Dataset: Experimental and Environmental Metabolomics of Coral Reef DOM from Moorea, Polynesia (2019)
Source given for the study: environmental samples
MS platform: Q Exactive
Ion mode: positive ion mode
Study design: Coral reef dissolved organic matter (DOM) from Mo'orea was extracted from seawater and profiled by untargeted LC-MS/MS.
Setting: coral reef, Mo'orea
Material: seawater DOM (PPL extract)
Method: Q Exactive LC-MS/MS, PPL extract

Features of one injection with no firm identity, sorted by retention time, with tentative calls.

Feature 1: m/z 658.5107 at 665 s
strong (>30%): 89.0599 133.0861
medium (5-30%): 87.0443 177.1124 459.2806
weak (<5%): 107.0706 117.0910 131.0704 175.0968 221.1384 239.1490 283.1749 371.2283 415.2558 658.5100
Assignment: C33H72NO11+; most likely C33H68O11 as [M+NH4]+. No structure assigned. Likely class: Organooxygen compounds.
Assigned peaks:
- m/z 658.5100 precursor
- m/z 459.2806 C20H43O11+
- m/z 177.1124 C8H17O4+
- m/z 133.0861 C6H13O3+
- m/z 89.0599 C4H9O2+
- m/z 87.0443 C4H7O2+
Candidates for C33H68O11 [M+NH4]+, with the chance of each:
- C13-Alcohol-10-ethoxylate, CCCCCCCCCCCCCOCCOCCOCCOCCOCCOCCOCCOCCOCCOCCO, p=23%
- CCCCCCCCCCCC(C)OCCOCCOCCOCCOCCOCCOCCOCCOCCOCCO, p=20%
- CC(C)CCCCCCCCCCOCCOCCOCCOCCOCCOCCOCCOCCOCCOCCO, p=5%
- not listed, p=52%

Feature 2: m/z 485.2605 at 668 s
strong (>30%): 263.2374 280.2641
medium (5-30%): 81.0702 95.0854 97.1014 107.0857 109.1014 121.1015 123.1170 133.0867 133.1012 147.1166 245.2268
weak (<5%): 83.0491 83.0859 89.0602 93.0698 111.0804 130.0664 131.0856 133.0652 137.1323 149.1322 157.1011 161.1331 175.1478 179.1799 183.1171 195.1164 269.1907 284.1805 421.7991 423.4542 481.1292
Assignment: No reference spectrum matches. Ranked ion formulas (unconfirmed): C22H37N4O8+, score 0.12. Fragments with one fitting formula: 147.1166 C11H15+, 133.1012 C10H13+, 133.0867 C6H13O3+, 123.1170 C9H15+, 121.1015 C9H13+, 109.1014 C8H13+, 107.0857 C8H11+, 97.1014 C7H13+, 95.0854 C7H11+, 81.0702 C6H9+.

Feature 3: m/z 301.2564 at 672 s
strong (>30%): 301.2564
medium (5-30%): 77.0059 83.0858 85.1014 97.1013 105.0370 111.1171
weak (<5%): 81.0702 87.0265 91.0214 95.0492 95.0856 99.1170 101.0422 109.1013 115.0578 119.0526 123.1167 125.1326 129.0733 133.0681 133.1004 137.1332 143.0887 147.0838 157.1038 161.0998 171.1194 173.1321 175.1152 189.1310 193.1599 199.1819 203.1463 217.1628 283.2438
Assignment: C18H37OS+; most likely C18H36OS as [M+H]+. No structure assigned.
Assigned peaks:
- m/z 301.2564 precursor
- m/z 217.1628 C12H25OS+ (C6H12 lost)
- m/z 203.1463 C11H23OS+ (C7H14 lost)
- m/z 189.1310 C10H21OS+
- m/z 175.1152 C9H19OS+
- m/z 161.0998 C8H17OS+
- m/z 157.1038 C9H17S+
- m/z 147.0838 C7H15OS+
- m/z 143.0887 C8H15S+
- m/z 137.1332 C10H17+
- m/z 133.0681 C6H13OS+
- m/z 129.0733 C7H13S+
- m/z 125.1326 C9H17+
- m/z 123.1167 C9H15+
- m/z 119.0526 C5H11OS+
- m/z 115.0578 C6H11S+
- m/z 111.1171 C8H15+
- m/z 109.1013 C8H13+
- m/z 105.0370 C4H9OS+
- m/z 101.0422 C5H9S+
- m/z 99.1170 C7H15+
- m/z 97.1013 C7H13+
- m/z 95.0856 C7H11+
- m/z 91.0214 C3H7OS+
- m/z 87.0265 C4H7S+
- m/z 85.1014 C6H13+
- m/z 83.0858 C6H11+
- m/z 81.0702 C6H9+
- m/z 77.0059 C2H5OS+

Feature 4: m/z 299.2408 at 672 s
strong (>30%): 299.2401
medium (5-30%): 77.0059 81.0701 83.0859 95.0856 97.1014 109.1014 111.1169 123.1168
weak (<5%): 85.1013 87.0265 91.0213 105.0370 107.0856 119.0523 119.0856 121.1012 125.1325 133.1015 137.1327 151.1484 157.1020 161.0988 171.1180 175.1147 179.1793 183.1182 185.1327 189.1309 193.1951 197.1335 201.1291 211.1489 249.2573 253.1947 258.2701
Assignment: C18H35OS+; most likely C18H34OS as [M+H]+. No structure assigned.
Assigned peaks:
- m/z 299.2401 precursor
- m/z 249.2573 C18H33+ (H2OS lost)
- m/z 193.1951 C14H25+
- m/z 189.1309 C10H21OS+
- m/z 179.1793 C13H23+
- m/z 175.1147 C9H19OS+
- m/z 161.0988 C8H17OS+
- m/z 151.1484 C11H19+
- m/z 137.1327 C10H17+
- m/z 133.1015 C10H13+
- m/z 125.1325 C9H17+
- m/z 123.1168 C9H15+
- m/z 121.1012 C9H13+
- m/z 119.0856 C9H11+
- m/z 119.0523 C5H11OS+
- m/z 111.1169 C8H15+
- m/z 109.1014 C8H13+
- m/z 107.0856 C8H11+
- m/z 105.0370 C4H9OS+
- m/z 97.1014 C7H13+
- m/z 95.0856 C7H11+
- m/z 91.0213 C3H7OS+
- m/z 87.0265 C4H7S+
- m/z 85.1013 C6H13+
- m/z 83.0859 C6H11+
- m/z 81.0701 C6H9+
- m/z 77.0059 C2H5OS+

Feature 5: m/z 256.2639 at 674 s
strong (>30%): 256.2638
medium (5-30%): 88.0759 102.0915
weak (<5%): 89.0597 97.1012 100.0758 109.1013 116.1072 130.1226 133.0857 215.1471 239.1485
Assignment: [M+H]+ of C16H33NO; probably Palmitamide, CCCCCCCCCCCCCCCC(N)=O or a near isomer.
Assigned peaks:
- m/z 256.2638 precursor
- m/z 130.1226 C7H16NO+
- m/z 116.1072 C6H14NO+
- m/z 109.1013 C8H13+
- m/z 102.0915 C5H12NO+
- m/z 100.0758 C5H10NO+
- m/z 97.1012 C7H13+
- m/z 88.0759 C4H10NO+
Candidates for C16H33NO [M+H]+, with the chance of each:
- Palmitamide, CCCCCCCCCCCCCCCC(N)=O, p=75%
- not listed, p=25%

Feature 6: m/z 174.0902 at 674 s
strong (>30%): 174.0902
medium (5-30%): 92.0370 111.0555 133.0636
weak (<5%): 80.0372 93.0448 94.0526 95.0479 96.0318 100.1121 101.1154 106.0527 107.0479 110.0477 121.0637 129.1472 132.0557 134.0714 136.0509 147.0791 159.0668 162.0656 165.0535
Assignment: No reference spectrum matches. No formula scored well. Neutral losses: HCN to 147.0791. Fragments with one fitting formula: 134.0714 C7H8N3+, 132.0557 C7H6N3+.

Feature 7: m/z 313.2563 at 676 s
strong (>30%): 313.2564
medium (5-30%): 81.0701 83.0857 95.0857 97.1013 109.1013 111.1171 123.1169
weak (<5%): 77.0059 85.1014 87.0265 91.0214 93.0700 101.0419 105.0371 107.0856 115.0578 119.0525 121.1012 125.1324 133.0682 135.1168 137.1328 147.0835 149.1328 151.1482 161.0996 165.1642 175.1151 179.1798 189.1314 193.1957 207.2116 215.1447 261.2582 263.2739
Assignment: Best ion formula, uncertain: C19H37OS+.
Assigned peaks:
- m/z 313.2564 precursor
- m/z 263.2739 C19H35+ (H2OS lost)
- m/z 261.2582 C19H33+ (H4OS lost)
- m/z 207.2116 C15H27+
- m/z 193.1957 C14H25+
- m/z 189.1314 C10H21OS+
- m/z 179.1798 C13H23+
- m/z 175.1151 C9H19OS+
- m/z 165.1642 C12H21+
- m/z 161.0996 C8H17OS+
- m/z 151.1482 C11H19+
- m/z 149.1328 C11H17+
- m/z 147.0835 C7H15OS+
- m/z 137.1328 C10H17+
- m/z 135.1168 C10H15+
- m/z 133.0682 C6H13OS+
- m/z 125.1324 C9H17+
- m/z 123.1169 C9H15+
- m/z 121.1012 C9H13+
- m/z 119.0525 C5H11OS+
- m/z 115.0578 C6H11S+
- m/z 111.1171 C8H15+
- m/z 109.1013 C8H13+
- m/z 107.0856 C8H11+
- m/z 105.0371 C4H9OS+
- m/z 101.0419 C5H9S+
- m/z 97.1013 C7H13+
- m/z 95.0857 C7H11+
- m/z 93.0700 C7H9+
- m/z 91.0214 C3H7OS+
- m/z 87.0265 C4H7S+
- m/z 85.1014 C6H13+
- m/z 83.0857 C6H11+
- m/z 81.0701 C6H9+
- m/z 77.0059 C2H5OS+

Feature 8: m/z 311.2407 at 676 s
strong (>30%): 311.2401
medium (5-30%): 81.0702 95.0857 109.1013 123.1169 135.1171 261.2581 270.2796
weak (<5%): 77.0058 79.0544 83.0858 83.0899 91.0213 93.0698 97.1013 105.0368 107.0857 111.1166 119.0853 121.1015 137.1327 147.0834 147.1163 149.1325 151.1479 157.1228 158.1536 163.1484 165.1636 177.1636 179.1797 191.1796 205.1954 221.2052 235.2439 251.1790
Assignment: Best ion formula, uncertain: C19H35OS+. This scan alone may not settle the call.
Assigned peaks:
- m/z 311.2401 precursor
- m/z 261.2581 C19H33+ (H2OS lost)
- m/z 205.1954 C15H25+
- m/z 191.1796 C14H23+
- m/z 179.1797 C13H23+
- m/z 177.1636 C13H21+
- m/z 165.1636 C12H21+
- m/z 163.1484 C12H19+
- m/z 151.1479 C11H19+
- m/z 149.1325 C11H17+
- m/z 147.1163 C11H15+
- m/z 147.0834 C7H15OS+
- m/z 137.1327 C10H17+
- m/z 135.1171 C10H15+
- m/z 123.1169 C9H15+
- m/z 121.1015 C9H13+
- m/z 119.0853 C9H11+
- m/z 111.1166 C8H15+
- m/z 109.1013 C8H13+
- m/z 107.0857 C8H11+
- m/z 105.0368 C4H9OS+
- m/z 97.1013 C7H13+
- m/z 95.0857 C7H11+
- m/z 93.0698 C7H9+
- m/z 91.0213 C3H7OS+
- m/z 83.0858 C6H11+
- m/z 81.0702 C6H9+
- m/z 79.0544 C6H7+
- m/z 77.0058 C2H5OS+

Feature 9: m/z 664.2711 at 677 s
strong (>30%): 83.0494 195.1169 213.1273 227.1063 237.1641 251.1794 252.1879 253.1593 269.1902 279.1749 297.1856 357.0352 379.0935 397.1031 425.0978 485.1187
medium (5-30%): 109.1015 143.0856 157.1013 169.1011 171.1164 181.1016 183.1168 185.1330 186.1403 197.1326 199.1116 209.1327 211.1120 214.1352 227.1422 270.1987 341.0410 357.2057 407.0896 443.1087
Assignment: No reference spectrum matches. No formula scored well. Fragments with one fitting formula: 169.1011 C13H13+, 157.1013 C12H13+, 143.0856 C11H11+, 109.1015 C8H13+, 83.0494 C5H7O+.

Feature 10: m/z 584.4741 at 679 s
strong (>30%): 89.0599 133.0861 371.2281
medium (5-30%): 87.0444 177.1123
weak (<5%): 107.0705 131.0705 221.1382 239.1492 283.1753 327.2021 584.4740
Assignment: Tentatively CCCCCCCCCCCCCCOCCOCCOCCOCCOCCOCCOCCOCCO or a related isomer (C30H62O9, [M+NH4]+).
Assigned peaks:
- m/z 584.4740 precursor
- m/z 371.2281 C16H35O9+
- m/z 177.1123 C8H17O4+
- m/z 133.0861 C6H13O3+
- m/z 89.0599 C4H9O2+
- m/z 87.0444 C4H7O2+
Candidates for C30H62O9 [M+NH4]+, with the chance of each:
- CCCCCCCCCCCCCCOCCOCCOCCOCCOCCOCCOCCOCCO, p=60%
- not listed, p=40%

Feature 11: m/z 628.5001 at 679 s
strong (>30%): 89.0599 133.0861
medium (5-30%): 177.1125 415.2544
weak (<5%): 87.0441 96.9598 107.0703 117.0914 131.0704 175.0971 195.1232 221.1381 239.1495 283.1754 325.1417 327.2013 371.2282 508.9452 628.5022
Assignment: Tentatively CCCCCCCCCCCCCCOCCOCCOCCOCCOCCOCCOCCOCCOCCO or a related isomer (C32H66O10, [M+NH4]+). Likely class: Organooxygen compounds.
Assigned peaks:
- m/z 628.5022 precursor
- m/z 415.2544 C18H39O10+
- m/z 221.1381 C10H21O5+
- m/z 177.1125 C8H17O4+
- m/z 133.0861 C6H13O3+
- m/z 89.0599 C4H9O2+
- m/z 87.0441 C4H7O2+
Candidates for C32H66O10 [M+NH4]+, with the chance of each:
- CCCCCCCCCCCCCCOCCOCCOCCOCCOCCOCCOCCOCCOCCO, p=66%
- not listed, p=34%

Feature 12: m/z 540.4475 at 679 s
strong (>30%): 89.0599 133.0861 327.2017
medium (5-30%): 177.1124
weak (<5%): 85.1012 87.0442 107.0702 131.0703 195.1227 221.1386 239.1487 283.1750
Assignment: Tentatively CCCCCCCCCCCCCCOCCOCCOCCOCCOCCOCCOCCO or a related isomer (C28H58O8, [M+NH4]+). Likely class: Organooxygen compounds.
Assigned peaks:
- m/z 327.2017 C14H31O8+
Candidates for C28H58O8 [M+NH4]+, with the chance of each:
- CCCCCCCCCCCCCCOCCOCCOCCOCCOCCOCCOCCO, p=61%
- not listed, p=39%

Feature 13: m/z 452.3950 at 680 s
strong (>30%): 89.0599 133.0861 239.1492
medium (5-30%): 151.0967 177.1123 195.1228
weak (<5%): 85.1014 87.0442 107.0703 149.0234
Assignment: [M+NH4]+ of C24H50O6; probably CCCCCCCCCCCCCCOCCOCCOCCOCCOCCO or a near isomer.
Assigned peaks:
- m/z 239.1492 C10H23O6+
- m/z 195.1228 C8H19O5+
- m/z 151.0967 C6H15O4+
Candidates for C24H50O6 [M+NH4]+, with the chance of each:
- CCCCCCCCCCCCCCOCCOCCOCCOCCOCCO, p=75%
- not listed, p=25%

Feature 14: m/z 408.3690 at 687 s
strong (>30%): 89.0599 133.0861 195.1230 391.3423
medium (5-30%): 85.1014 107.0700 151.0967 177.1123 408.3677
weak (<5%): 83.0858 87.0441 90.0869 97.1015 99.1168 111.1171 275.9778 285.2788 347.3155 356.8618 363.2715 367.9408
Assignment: Tentatively 2-[2-[2-(2-tetradecoxyethoxy)ethoxy]ethoxy]ethanol, CCCCCCCCCCCCCCOCCOCCOCCOCCO or a related isomer (C22H46O5, [M+NH4]+).
Assigned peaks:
- m/z 408.3677 precursor
- m/z 391.3423 C22H47O5+ (NH3 lost)
- m/z 195.1230 C8H19O5+
- m/z 151.0967 C6H15O4+
- m/z 107.0700 C4H11O3+
- m/z 85.1014 C6H13+
Candidates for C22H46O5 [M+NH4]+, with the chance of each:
- 2-[2-[2-(2-tetradecoxyethoxy)ethoxy]ethoxy]ethanol, CCCCCCCCCCCCCCOCCOCCOCCOCCO, p=69%
- not listed, p=31%

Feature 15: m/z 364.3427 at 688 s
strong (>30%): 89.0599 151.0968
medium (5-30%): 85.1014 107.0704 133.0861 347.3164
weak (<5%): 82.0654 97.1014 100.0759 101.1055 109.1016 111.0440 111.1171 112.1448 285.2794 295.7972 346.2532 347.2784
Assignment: Tentatively 2-[2-(2-tetradecoxyethoxy)ethoxy]ethanol, CCCCCCCCCCCCCCOCCOCCOCCO or a related isomer (C20H42O4, [M+NH4]+). Likely class: Organooxygen compounds.
Assigned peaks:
- m/z 347.3164 C20H43O4+ (NH3 lost)
- m/z 151.0968 C6H15O4+
- m/z 107.0704 C4H11O3+
- m/z 85.1014 C6H13+
Candidates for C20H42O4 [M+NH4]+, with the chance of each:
- 2-[2-(2-tetradecoxyethoxy)ethoxy]ethanol, CCCCCCCCCCCCCCOCCOCCOCCO, p=61%
- not listed, p=39%

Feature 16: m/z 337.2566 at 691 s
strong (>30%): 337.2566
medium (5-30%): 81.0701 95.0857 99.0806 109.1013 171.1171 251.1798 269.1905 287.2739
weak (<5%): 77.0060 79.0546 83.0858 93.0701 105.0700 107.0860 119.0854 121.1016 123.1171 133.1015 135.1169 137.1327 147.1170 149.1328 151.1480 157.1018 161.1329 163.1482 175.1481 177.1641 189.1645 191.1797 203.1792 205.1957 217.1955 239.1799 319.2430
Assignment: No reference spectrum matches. No formula scored well. Fragments with one fitting formula: 163.1482 C12H19+, 161.1329 C12H17+, 151.1480 C11H19+, 149.1328 C11H17+, 147.1170 C11H15+, 137.1327 C10H17+, 135.1169 C10H15+, 133.1015 C10H13+, 123.1171 C9H15+, 121.1016 C9H13+, 119.0854 C9H11+, 109.1013 C8H13+, 107.0860 C8H11+, 105.0700 C8H9+, 99.0806 C6H11O+, 95.0857 C7H11+, 93.0701 C7H9+, 83.0858 C6H11+, 81.0701 C6H9+, 79.0546 C6H7+.
